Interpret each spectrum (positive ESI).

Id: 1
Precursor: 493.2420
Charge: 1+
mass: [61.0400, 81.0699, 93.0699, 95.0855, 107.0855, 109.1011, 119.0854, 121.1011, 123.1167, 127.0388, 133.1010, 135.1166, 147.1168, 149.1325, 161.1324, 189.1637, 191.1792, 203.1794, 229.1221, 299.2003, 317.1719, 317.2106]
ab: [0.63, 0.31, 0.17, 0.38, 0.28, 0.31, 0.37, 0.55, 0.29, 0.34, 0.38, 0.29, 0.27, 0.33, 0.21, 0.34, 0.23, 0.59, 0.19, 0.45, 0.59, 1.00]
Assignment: Neutral losses: C6H8O6 to 317.2106. Ion formula probably C26H37O9+. Estimated probability 0.56. tR 4.5 min.

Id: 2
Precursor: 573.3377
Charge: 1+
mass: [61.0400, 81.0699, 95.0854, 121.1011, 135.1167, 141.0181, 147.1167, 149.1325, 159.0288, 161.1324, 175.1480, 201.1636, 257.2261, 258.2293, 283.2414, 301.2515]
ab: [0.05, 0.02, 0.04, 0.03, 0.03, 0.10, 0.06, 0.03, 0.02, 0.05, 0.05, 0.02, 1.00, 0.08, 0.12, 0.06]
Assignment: By mass alone: 161.1324 C12H17+, 147.1167 C11H15+. Candidate ion formulas, none certain: C28H49N2O10+ 0.43. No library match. tR 4.5 min.

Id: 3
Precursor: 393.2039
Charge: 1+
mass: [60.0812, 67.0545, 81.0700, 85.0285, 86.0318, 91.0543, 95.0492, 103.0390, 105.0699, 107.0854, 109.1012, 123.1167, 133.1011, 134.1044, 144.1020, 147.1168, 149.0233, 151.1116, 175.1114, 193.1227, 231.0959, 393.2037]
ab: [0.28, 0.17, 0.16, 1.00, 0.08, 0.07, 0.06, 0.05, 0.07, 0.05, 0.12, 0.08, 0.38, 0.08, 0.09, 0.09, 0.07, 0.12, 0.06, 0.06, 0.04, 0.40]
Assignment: By mass alone: 151.1116 C10H15O+, 144.1020 C7H14NO2+, 133.1011 C10H13+, 109.1012 C8H13+, 85.0285 C4H5O2+, 81.0700 C6H9+, 67.0545 C5H7+, 60.0812 C3H10N+. Often a marker: 85.0285 (the acylcarnitine marker); isomers are possible. Candidate ion formulas, none certain: C17H33N2O6S+ 0.09. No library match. tR 4.5 min.

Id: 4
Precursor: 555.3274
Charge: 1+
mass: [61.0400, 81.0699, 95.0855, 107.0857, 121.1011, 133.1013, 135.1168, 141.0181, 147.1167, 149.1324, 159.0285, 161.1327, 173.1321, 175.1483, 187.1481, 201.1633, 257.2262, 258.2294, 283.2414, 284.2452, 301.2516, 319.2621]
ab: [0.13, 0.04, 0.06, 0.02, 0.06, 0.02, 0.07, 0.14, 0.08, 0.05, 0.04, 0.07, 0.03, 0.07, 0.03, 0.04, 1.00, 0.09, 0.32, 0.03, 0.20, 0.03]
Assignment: Candidate ion formulas, none certain: C28H47N2O9+ 0.54. Under C28H47N2O9+: main product ions: 283.2414 C21H31+, 257.2262 C19H29+. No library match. tR 4.5 min.

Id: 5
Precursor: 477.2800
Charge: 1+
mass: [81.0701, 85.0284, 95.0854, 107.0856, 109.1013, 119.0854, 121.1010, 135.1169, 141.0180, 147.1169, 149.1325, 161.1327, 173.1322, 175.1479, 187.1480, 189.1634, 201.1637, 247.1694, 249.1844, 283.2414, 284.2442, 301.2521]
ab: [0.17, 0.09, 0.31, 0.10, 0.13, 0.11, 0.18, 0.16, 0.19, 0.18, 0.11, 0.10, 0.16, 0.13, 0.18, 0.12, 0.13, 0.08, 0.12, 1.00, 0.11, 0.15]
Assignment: By mass alone: 173.1322 C13H17+, 149.1325 C11H17+, 147.1169 C11H15+, 135.1169 C10H15+, 121.1010 C9H13+, 109.1013 C8H13+, 95.0854 C7H11+, 81.0701 C6H9+. Candidate ion formulas, none certain: C22H41N2O9+ 0.62; C34H37O2+ 0.11. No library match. tR 4.5 min.

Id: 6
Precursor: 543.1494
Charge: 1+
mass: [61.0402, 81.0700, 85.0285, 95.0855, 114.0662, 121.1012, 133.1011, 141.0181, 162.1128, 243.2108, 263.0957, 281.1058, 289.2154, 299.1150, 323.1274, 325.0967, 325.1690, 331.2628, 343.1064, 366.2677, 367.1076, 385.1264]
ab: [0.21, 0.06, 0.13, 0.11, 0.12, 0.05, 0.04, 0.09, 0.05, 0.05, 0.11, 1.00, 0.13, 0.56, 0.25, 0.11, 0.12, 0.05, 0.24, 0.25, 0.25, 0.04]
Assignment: By mass alone: 162.1128 C7H16NO3+, 114.0662 C4H8N3O+, 95.0855 C7H11+, 85.0285 C4H5O2+, 81.0700 C6H9+. No confident formula. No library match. tR 4.5 min.

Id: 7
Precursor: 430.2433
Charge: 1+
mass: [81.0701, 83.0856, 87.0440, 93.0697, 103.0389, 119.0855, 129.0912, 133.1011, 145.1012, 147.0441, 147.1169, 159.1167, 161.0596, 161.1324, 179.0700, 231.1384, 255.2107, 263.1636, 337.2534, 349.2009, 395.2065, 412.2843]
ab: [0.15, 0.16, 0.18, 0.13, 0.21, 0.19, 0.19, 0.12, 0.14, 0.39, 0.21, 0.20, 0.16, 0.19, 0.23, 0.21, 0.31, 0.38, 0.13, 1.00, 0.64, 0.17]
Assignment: Neutral losses: H2O + NH3 to 395.2065. Main product ions: 395.2065 C21H31O7+, 349.2009 C20H29O5+. Likely formula C21H32O8 ([M+NH4]+, ion C21H36NO8+). Estimated probability 0.74. tR 4.5 min.

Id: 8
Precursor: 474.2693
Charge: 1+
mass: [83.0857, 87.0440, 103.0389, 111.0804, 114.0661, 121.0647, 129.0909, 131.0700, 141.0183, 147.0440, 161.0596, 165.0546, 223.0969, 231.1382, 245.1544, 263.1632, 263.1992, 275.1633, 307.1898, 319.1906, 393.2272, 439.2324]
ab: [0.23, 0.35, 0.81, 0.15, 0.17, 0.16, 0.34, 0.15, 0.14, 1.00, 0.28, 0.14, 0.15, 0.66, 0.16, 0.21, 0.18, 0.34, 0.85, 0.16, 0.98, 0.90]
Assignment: Neutral losses: H2O + NH3 to 439.2324. Likely formula C23H36O9 ([M+NH4]+, ion C23H40NO9+). Estimated probability 0.87. tR 4.5 min.

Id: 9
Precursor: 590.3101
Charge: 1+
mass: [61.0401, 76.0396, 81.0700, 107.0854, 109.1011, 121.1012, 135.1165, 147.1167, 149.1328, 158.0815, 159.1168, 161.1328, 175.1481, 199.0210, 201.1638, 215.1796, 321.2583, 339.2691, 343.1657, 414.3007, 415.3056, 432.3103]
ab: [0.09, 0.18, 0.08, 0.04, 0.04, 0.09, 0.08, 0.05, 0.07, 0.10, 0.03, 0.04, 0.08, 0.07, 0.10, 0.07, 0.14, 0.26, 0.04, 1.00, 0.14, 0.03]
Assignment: By mass alone: 158.0815 C7H12NO3+, 149.1328 C11H17+, 135.1165 C10H15+, 121.1012 C9H13+, 81.0700 C6H9+, 76.0396 C2H6NO2+. Candidate ion formulas, none certain: C27H48N3O9S+ 0.25. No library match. tR 4.6 min.

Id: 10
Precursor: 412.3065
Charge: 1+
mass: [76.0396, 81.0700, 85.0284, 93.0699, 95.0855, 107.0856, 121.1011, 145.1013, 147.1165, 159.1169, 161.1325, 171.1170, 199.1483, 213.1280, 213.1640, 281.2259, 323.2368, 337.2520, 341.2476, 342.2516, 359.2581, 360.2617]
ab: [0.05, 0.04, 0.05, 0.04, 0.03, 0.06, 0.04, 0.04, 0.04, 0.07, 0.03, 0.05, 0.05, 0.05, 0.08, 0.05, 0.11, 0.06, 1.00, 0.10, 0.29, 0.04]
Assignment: Fragments: 359.2581 C23H35O3+, 341.2476 C23H33O2+, 323.2368 C23H31O+, 213.1640 C16H21+, 159.1169 C12H15+, 107.0856 C8H11+. [M+NH4]+ of C23H38O5; best candidate, uncertain: Norcholic acid, CC(CC(=O)O)C1CCC2C3C(O)CC4CC(O)CCC4(C)C3CC(O)C12C. Likely class: Steroids and steroid derivatives. Estimated probability 0.53. tR 4.6 min.
Candidates for C23H38O5 [M+NH4]+, with the chance of each: Norcholic acid, CC(CC(=O)O)C1CCC2C3C(O)CC4CC(O)CCC4(C)C3CC(O)C12C: 0.53 | CC(CCC(=O)O)C1CCC2C1C(O)CC1C2C(O)CC2CC(O)CCC21C: 0.08 | CC(CCC(=O)O)C1CCC2C3C(O)CC4CC(O)CCC4C3CC(O)C12C: 0.05 | Noravicholic acid, CC(CC(=O)O)C1C(O)CC2C3C(O)CC4CC(O)CCC4(C)C3CCC21C: 0.04 | CC(CCC(=O)O)C1C(O)CC2C1CCC1C2C(O)CC2CC(O)CCC21C: 0.04 | none of these: 0.26

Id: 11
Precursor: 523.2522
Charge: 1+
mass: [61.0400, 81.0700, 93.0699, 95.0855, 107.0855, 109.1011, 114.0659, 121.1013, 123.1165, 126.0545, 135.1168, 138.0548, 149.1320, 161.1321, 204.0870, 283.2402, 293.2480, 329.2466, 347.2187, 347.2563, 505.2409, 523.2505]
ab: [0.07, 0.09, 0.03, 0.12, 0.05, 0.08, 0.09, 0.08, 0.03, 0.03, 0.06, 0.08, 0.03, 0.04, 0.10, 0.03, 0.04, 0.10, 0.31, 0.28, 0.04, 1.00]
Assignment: Neutral losses: H2O to 505.2409, C6H8O6 to 347.2187. By mass alone: 161.1321 C12H17+, 135.1168 C10H15+, 121.1013 C9H13+, 114.0659 C4H8N3O+, 109.1011 C8H13+, 107.0855 C8H11+, 95.0855 C7H11+, 81.0700 C6H9+. No confident formula. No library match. tR 4.6 min.

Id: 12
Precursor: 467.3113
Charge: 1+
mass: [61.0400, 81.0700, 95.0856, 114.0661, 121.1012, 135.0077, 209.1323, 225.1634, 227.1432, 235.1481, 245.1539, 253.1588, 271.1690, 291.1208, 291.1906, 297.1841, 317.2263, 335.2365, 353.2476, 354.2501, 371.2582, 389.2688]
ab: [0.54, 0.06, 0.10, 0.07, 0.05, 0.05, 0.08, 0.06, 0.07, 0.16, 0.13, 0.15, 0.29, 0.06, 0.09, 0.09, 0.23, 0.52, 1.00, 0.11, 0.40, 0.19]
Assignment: By mass alone: 121.1012 C9H13+, 114.0661 C4H8N3O+, 95.0856 C7H11+, 81.0700 C6H9+. Candidate ion formulas, none certain: C25H43N2O6+ 0.45. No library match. tR 4.6 min.

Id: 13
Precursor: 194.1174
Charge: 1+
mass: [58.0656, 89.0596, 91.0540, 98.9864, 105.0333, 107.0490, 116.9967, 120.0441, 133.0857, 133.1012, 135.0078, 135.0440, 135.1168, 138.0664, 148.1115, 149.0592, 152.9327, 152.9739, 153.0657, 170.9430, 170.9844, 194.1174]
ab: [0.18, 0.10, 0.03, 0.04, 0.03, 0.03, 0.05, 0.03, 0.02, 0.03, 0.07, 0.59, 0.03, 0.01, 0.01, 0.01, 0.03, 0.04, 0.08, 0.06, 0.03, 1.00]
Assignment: Neutral losses: C3H9N to 135.0440. Likely formula C11H15NO2 ([M+H]+, ion C11H16NO2+). Estimated probability 0.82. tR 4.6 min.

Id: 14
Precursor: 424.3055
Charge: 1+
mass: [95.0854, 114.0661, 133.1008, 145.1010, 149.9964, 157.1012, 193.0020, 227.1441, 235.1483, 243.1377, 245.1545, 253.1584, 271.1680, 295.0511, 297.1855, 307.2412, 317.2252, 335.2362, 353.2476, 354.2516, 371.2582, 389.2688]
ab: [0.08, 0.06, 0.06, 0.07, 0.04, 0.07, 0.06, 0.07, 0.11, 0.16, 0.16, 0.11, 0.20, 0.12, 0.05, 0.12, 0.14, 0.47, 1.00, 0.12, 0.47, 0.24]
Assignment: Neutral losses: H2O + NH3 to 389.2688. [M+NH4]+ of C24H38O5; best candidate, uncertain: 7-Ketodeoxycholic acid, CC(CCC(=O)O)C1CCC2C3C(=O)CC4CC(O)CCC4(C)C3CC(O)C12C. Estimated probability 0.65. tR 4.6 min.
Candidates for C24H38O5 [M+NH4]+, with the chance of each: 7-Ketodeoxycholic acid, CC(CCC(=O)O)C1CCC2C3C(=O)CC4CC(O)CCC4(C)C3CC(O)C12C: 0.65 | none of these: 0.35

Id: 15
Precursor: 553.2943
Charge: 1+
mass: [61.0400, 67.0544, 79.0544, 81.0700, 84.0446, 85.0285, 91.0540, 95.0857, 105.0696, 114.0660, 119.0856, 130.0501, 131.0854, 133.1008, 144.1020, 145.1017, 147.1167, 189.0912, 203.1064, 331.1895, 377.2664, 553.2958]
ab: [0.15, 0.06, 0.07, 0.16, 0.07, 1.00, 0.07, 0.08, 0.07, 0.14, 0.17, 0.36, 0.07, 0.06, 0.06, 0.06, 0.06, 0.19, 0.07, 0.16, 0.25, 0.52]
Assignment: By mass alone: 131.0854 C10H11+, 130.0501 C5H8NO3+, 119.0856 C9H11+, 114.0660 C4H8N3O+, 95.0857 C7H11+, 85.0285 C4H5O2+, 81.0700 C6H9+, 79.0544 C6H7+. Candidate ion formulas, none certain: C28H45N2O7S+ 0.16. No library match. tR 4.6 min.

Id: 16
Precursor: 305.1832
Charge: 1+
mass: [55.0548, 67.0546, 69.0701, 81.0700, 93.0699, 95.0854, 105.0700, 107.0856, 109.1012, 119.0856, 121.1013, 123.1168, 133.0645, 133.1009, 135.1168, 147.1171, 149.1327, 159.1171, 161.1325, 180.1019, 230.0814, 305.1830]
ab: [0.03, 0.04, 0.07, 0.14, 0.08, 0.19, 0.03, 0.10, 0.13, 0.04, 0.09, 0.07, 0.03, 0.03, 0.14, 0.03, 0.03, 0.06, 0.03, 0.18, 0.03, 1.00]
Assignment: Ion formula probably C15H26N2NaO3+. This ion alone may not settle the call. Estimated probability 0.55. tR 4.6 min.

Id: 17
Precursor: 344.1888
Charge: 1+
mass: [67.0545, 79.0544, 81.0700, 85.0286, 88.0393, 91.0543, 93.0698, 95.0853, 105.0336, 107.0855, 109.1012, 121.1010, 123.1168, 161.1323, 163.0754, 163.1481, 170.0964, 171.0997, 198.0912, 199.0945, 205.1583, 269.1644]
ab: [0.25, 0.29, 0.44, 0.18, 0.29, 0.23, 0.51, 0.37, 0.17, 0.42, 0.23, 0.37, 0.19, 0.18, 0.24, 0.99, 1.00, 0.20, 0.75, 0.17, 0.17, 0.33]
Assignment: Ion formula probably C17H30NO4S+. Estimated probability 0.88. tR 4.6 min.

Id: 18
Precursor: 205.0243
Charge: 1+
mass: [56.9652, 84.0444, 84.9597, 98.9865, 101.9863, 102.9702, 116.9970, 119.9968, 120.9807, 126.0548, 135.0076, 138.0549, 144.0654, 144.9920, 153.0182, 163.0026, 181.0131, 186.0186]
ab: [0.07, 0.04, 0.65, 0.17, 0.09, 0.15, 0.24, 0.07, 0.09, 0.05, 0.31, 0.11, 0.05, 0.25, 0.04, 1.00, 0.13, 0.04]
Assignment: Likely calcium adduct ion: CaC3H9N4O4+. Estimated probability 0.82. tR 4.7 min.

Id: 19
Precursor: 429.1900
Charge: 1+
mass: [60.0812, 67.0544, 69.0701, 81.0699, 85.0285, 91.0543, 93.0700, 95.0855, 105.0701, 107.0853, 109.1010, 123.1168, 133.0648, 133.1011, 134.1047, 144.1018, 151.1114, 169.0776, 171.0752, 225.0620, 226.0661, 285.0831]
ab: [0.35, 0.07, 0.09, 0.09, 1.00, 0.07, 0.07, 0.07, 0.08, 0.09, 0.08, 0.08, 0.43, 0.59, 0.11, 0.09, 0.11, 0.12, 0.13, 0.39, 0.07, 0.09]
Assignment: Peaks explained: 133.1011 C10H13+, 85.0285 C4H5O2+. Ion formula probably C24H29O7+. Estimated probability 0.77. tR 4.7 min.

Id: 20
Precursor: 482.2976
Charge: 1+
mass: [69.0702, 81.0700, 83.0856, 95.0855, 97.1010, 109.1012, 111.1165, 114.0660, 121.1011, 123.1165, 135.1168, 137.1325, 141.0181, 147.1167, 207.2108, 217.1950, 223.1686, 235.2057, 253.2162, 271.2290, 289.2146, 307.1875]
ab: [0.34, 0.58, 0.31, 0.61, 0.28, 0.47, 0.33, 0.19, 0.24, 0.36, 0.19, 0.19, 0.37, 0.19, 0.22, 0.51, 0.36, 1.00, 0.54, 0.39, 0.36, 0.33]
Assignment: Ion formula probably C22H44NO10+. Likely class: Fatty Acyls. Estimated probability 0.81. tR 4.7 min.

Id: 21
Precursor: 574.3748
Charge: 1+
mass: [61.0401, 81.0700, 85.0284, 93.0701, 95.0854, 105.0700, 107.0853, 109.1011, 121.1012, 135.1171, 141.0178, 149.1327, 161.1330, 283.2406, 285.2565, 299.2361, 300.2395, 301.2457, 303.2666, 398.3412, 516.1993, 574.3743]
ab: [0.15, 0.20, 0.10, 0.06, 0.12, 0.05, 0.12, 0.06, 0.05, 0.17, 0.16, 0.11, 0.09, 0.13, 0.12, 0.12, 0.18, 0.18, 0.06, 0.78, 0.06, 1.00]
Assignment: Neutral losses: C6H8O6 to 398.3412. Main product ions: 398.3412 C27H44NO+, 81.0700 C6H9+. Ion formula probably C33H52NO7+. Estimated probability 0.56. tR 4.7 min.

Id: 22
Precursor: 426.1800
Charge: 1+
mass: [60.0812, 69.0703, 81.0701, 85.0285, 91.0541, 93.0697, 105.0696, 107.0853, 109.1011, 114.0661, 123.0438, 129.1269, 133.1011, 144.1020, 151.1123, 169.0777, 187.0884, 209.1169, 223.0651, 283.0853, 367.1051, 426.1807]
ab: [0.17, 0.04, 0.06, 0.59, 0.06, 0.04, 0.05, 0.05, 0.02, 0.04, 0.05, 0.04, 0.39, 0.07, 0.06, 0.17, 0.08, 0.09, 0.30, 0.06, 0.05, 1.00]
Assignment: By mass alone: 151.1123 C10H15O+, 144.1020 C7H14NO2+, 133.1011 C10H13+, 105.0696 C8H9+, 91.0541 C7H7+, 85.0285 C4H5O2+, 81.0701 C6H9+, 60.0812 C3H10N+. Often a marker: 85.0285 (the acylcarnitine marker); isomers are possible. No confident formula. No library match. tR 4.7 min.

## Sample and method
Organism: Homo sapiens
Mass spectrometer: Q Exactive
Preparation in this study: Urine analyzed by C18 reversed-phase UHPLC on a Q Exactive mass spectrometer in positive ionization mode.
Sample: material: urine; clinical group: healthy; method: C18 RP-UHPLC positive mode, Q Exactive
Dataset: SEED Grants - - Urine
